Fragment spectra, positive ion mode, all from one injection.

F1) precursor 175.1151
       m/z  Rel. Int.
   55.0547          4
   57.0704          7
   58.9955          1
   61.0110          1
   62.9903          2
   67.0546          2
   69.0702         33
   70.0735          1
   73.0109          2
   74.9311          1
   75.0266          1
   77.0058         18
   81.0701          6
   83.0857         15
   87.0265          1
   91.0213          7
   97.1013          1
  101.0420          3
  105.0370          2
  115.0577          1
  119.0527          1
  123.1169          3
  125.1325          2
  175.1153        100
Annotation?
Ion C9H19OS+, likely [M+H]+ of C9H18OS; structure open. Confidence 0.78. Retention time: 2.4 min.
Peak formulas, by exact mass: 55.0547 C4H7+ (loss of C5H12OS); 57.0704 C4H9+ (loss of C5H10OS); 62.9903 CH3OS+ (loss of C8H16); 67.0546 C5H7+ (loss of C4H12OS); 69.0702 C5H9+ (loss of C4H10OS); 73.0109 C3H5S+ (loss of C6H14O); 77.0058 C2H5OS+ (loss of C7H14); 81.0701 C6H9+ (loss of C3H10OS); 83.0857 C6H11+ (loss of C3H8OS); 87.0265 C4H7S+ (loss of C5H12O); 91.0213 C3H7OS+ (loss of C6H12); 101.0420 C5H9S+ (loss of C4H10O); 105.0370 C4H9OS+ (loss of C5H10); 119.0527 C5H11OS+ (loss of C4H8); 123.1169 C9H15+ (loss of H4OS); 125.1325 C9H17+ (loss of H2OS); 175.1153 C9H19OS+ precursor

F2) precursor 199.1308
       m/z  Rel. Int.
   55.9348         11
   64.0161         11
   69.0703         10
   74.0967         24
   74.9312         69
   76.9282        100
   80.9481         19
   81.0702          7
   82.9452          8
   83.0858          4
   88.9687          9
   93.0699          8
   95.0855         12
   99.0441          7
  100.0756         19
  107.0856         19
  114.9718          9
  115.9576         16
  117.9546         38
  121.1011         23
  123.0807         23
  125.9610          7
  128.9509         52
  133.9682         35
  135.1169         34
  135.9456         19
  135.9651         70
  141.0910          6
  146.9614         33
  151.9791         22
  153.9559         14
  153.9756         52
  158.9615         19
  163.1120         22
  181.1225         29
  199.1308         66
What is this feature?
Small ions: 121.1011 C9H13+, 74.0967 C4H12N+. Formula: undetermined. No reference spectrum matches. Retention time: 2.5 min.

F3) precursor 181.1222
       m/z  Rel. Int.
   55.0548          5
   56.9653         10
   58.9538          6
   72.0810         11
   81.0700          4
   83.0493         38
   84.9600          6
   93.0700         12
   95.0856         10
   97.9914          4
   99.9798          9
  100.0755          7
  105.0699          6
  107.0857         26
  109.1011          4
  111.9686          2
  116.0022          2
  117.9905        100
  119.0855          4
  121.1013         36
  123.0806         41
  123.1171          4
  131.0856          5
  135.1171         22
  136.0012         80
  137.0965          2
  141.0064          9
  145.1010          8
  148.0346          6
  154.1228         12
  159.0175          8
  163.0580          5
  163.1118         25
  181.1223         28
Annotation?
Ion C11H17O2+, likely [M+H]+ of C11H16O2; structure open. Retention time: 2.5 min.

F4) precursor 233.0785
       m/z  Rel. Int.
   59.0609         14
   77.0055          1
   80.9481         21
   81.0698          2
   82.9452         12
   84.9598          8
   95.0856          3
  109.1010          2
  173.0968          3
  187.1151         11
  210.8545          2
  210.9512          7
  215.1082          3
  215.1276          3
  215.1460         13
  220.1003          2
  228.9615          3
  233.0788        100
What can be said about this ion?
Tentative composition C11H14NaO4+. A better scan would help confirm this. Retention time: 2.5 min.

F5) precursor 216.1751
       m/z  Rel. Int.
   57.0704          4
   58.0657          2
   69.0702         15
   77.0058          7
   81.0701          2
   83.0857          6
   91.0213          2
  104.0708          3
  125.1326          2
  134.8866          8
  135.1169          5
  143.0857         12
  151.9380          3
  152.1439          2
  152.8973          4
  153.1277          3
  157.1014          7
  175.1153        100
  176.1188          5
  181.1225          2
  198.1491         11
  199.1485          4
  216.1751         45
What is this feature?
Tentative composition C15H22N+. Much of the strong signal is not assigned to this ion. Retention time: 2.5 min.

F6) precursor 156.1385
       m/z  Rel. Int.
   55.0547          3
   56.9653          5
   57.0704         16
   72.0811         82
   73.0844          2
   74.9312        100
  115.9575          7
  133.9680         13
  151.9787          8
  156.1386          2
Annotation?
Composition C9H18NO+; not identified further. Much of the strong signal is not assigned to this ion. Retention time: 2.5 min.

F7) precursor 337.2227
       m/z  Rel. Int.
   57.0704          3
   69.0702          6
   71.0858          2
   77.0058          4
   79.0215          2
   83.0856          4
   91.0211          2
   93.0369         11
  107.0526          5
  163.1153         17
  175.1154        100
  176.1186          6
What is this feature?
Tentative composition C16H33O7+. Another ion of the same compound would help confirm this. Much of the strong signal is not assigned to this ion. Retention time: 2.5 min.

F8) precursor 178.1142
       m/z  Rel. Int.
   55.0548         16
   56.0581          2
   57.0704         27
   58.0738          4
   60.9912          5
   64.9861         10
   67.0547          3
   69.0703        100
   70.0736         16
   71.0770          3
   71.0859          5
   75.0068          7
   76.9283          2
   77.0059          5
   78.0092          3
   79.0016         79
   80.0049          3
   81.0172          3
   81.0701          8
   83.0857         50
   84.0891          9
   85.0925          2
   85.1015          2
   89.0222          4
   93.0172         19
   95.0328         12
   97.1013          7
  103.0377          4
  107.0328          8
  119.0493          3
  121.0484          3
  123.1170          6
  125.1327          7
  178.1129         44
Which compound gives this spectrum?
Formula: undetermined. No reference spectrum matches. Retention time: 2.6 min.

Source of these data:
Source given for the study: environmental samples
Acquired on: Q Exactive
Preparation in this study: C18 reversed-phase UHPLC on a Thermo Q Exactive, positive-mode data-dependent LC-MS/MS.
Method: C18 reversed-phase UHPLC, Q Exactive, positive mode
Study: EMP 500 Metabolomics
Tags: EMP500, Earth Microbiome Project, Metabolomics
